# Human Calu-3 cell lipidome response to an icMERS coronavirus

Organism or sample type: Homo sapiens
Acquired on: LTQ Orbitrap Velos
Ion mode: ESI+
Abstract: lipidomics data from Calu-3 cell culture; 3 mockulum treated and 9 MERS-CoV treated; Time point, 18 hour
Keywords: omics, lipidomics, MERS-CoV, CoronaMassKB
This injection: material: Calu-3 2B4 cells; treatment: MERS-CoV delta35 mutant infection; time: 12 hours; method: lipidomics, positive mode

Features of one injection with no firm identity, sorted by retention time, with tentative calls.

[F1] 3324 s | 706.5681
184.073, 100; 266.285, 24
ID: Likely the lipid PC O-31:0 (C39H80NO7P, [M+H]+). Confidence 0.72.
Peak formulas, by exact mass: 266.285 C18H36N+; 184.073 C5H15NO4P+

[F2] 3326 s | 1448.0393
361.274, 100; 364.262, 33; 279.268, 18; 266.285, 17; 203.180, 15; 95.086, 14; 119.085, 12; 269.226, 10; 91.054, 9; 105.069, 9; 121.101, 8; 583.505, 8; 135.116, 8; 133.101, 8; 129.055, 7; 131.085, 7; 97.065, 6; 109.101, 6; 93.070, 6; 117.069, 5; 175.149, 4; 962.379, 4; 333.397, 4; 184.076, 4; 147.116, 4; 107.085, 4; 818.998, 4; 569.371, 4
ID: Likely the lipid PE O-36:5 (C41H74NO7P, [2M+H]+). This ion alone may not settle the call. Confidence 0.88.
Peak formulas, by exact mass: 364.262 C18H39NO4P+; 361.274 C23H37O3+; 279.268 C19H35O+; 266.285 C18H36N+; 203.180 C15H23+; 184.076 C12H10NO+; 175.149 C13H19+; 135.116 C10H15+; 133.101 C10H13+; 131.085 C10H11+; 129.055 C6H9O3+; 121.101 C9H13+; 119.085 C9H11+; 117.069 C9H9+; 109.101 C8H13+; 105.069 C8H9+; 97.065 C6H9O+; 95.086 C7H11+; 93.070 C7H9+; 91.054 C7H7+

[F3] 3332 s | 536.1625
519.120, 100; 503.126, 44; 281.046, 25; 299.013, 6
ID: Likely siloxane background ion. A better scan would help confirm this. Confidence 0.93.

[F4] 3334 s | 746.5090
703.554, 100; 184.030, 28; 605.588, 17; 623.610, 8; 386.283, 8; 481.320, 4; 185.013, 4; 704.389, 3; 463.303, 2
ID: Best ion formula, uncertain: C41H74NNaO7P+. A better scan would help confirm this. Much of the strong signal is not assigned to this ion.

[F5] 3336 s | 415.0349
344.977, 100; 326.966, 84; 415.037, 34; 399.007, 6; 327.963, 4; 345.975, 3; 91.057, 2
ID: Likely inorganic or metal-containing ion. Confidence 0.80.

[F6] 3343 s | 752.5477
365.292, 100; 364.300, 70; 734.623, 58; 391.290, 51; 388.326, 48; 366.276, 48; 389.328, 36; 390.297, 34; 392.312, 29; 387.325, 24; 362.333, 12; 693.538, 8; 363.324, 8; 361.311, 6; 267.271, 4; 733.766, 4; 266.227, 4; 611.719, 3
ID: Best ion formula, uncertain: C43H77NO7P+. What was isolated is the M+2 isotope of that ion. Confidence 0.64.

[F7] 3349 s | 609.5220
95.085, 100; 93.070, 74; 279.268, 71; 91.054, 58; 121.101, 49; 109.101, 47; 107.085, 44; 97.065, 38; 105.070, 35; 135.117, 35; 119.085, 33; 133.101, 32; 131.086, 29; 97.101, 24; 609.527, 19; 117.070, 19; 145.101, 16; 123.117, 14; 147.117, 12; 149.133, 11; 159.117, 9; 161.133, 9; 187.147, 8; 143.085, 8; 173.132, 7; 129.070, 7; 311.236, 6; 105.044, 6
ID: Tentative formulas, best first: C41H69O3+, score 0.87. Top candidate: [M+H]+ of C41H68O3. Under C41H69O3+: fragments: 311.236 C22H31O+, 279.268 C19H35O+, 173.132 C13H17+, 161.133 C12H17+, 159.117 C12H15+, 149.133 C11H17+, 147.117 C11H15+, 145.101 C11H13+, 143.085 C11H11+, 135.117 C10H15+, 133.101 C10H13+, 131.086 C10H11+, 129.070 C10H9+, 123.117 C9H15+, 121.101 C9H13+, 119.085 C9H11+, 117.070 C9H9+, 109.101 C8H13+, 107.085 C8H11+, 105.070 C8H9+, 97.101 C7H13+, 97.065 C6H9O+, 95.085 C7H11+, 93.070 C7H9+, 91.054 C7H7+.

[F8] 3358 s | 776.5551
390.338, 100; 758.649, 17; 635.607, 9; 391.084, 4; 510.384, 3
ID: Best ion formula, uncertain: C45H79NO7P+. Confidence 0.85.
Peak formulas, by exact mass: 390.338 C25H44NO2+

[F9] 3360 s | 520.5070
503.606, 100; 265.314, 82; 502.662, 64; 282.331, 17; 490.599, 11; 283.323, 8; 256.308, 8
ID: Ion formula C34H66NO2+; adduct and structure open. A better scan would help confirm this. Much of the strong signal is not assigned to this ion.

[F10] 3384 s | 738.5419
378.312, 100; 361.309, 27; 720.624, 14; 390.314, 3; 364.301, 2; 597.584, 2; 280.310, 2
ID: Ion formula C42H77NO7P+; adduct and structure open. Class: Glycerophospholipids. A better scan would help confirm this. Confidence 0.97.
Peak formulas, by exact mass: 378.312 C20H45NO3P+; 361.309 C24H41O2+

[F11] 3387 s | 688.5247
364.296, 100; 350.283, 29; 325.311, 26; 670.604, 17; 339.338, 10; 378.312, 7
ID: Ion formula C38H75NO7P+; adduct and structure open. A better scan would help confirm this.

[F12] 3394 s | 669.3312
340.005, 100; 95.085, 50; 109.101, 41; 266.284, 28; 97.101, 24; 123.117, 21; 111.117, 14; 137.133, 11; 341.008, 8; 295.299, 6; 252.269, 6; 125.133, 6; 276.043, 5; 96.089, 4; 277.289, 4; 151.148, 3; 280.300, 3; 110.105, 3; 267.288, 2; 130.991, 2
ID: Small ions: 137.133 C10H17+, 125.133 C9H17+, 123.117 C9H15+, 111.117 C8H15+, 109.101 C8H13+, 97.101 C7H13+, 95.085 C7H11+.

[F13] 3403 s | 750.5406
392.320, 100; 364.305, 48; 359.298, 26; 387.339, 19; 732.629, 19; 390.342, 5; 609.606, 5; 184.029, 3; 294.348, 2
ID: Best ion formula, uncertain: C43H77NO7P+. A better scan would help confirm this. Confidence 0.72.

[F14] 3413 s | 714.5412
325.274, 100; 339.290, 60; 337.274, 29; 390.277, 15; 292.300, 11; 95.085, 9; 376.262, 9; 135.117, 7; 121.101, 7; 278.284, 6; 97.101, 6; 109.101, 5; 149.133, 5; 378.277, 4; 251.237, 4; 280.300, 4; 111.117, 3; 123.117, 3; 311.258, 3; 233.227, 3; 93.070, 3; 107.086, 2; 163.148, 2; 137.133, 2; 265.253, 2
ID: Ion C40H77NO7P+, likely [M+H]+ of C40H76NO7P; structure open. Class: Glycerophospholipids. Confidence 0.99.
Peak formulas, by exact mass: 390.277 C20H41NO4P+; 378.277 C19H41NO4P+; 376.262 C19H39NO4P+; 339.290 C21H39O3+; 337.274 C21H37O3+; 325.274 C20H37O3+; 292.300 C20H38N+; 278.284 C19H36N+; 251.237 C17H31O+; 149.133 C11H17+; 135.117 C10H15+; 121.101 C9H13+; 109.101 C8H13+; 97.101 C7H13+; 95.085 C7H11+

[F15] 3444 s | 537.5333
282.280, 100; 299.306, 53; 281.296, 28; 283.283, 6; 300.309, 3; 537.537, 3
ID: [M+H]+ of C34H68N2O2; a weak lead is N-[2-(hexadecanoylamino)ethyl]hexadecanamide, CCCCCCCCCCCCCCCC(=O)NCCNC(=O)CCCCCCCCCCCCCCC or something close to it. Class: Fatty Acyls. Confidence 0.68.
Peak formulas, by exact mass: 537.537 C34H69N2O2+ precursor; 299.306 C18H39N2O+; 282.280 C18H36NO+; 281.296 C18H37N2+
Ranked candidates for C34H68N2O2 [M+H]+: N-[2-(hexadecanoylamino)ethyl]hexadecanamide, CCCCCCCCCCCCCCCC(=O)NCCNC(=O)CCCCCCCCCCCCCCC, p=0.68; not listed, p=0.32

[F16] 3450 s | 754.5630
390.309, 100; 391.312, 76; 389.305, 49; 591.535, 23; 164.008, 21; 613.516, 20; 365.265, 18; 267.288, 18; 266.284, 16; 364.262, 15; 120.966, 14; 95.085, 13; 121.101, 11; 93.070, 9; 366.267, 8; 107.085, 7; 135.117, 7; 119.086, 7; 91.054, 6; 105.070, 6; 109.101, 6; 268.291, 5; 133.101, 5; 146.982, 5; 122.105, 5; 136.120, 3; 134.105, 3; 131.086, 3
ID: Small ions: 135.117 C10H15+, 121.101 C9H13+, 119.086 C9H11+, 109.101 C8H13+, 107.085 C8H11+, 105.070 C8H9+, 95.085 C7H11+, 93.070 C7H9+, 91.054 C7H7+.

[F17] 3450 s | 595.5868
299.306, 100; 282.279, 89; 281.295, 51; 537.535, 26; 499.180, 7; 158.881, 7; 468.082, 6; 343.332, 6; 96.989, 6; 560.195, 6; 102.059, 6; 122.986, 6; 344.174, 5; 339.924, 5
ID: Tentative formulas, best first: C36H75N4O2+, score 0.36.

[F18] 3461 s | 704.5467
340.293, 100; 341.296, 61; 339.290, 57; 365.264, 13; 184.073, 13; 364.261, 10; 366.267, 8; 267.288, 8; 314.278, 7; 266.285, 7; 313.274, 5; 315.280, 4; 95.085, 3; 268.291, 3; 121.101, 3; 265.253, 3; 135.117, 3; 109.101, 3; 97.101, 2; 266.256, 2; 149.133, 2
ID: Best ion formula, uncertain: C39H77NO7P+. What was isolated is the M+2 isotope of that ion. Confidence 0.78.

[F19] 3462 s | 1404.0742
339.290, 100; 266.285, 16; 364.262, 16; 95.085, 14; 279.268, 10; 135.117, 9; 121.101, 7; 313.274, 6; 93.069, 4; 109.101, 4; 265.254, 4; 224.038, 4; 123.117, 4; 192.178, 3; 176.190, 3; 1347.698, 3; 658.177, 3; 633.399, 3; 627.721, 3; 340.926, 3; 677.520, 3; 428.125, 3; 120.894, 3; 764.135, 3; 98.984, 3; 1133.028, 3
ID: Likely the lipid PE O-34:2 (C39H76NO7P, [2M+H]+). This ion alone may not settle the call. Confidence 0.89.
Peak formulas, by exact mass: 364.262 C18H39NO4P+; 339.290 C21H39O3+; 313.274 C19H37O3+; 279.268 C19H35O+; 266.285 C18H36N+; 135.117 C10H15+; 121.101 C9H13+; 109.101 C8H13+; 95.085 C7H11+; 93.069 C7H9+
